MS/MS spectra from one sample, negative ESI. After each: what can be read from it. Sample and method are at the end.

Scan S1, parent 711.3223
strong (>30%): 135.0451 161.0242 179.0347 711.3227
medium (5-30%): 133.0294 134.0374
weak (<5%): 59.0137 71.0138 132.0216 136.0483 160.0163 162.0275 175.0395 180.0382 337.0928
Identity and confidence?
Tentative composition C35H51O15-. (p = 0.51). CE 27.5.
Peak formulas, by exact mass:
711.3227 C35H51O15- precursor
179.0347 C9H7O4-
161.0242 C9H5O3-
135.0451 C8H7O2-
133.0294 C8H5O2-

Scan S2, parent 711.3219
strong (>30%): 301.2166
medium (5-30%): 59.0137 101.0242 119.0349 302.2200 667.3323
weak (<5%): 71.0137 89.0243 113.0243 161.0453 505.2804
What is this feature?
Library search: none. No formula scored well. Fragments with one fitting formula: 101.0242 C4H5O3-, 59.0137 C2H3O2-. CE 27.5.

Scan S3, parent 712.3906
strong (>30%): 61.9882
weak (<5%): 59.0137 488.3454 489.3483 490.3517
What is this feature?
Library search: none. Ranked ion formulas (unconfirmed): C40H58NO8S-, score 0.13. CE 27.5.

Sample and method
Organism listed for the study: Osmanthus fragrans
Instrument: Q Exactive
Dataset: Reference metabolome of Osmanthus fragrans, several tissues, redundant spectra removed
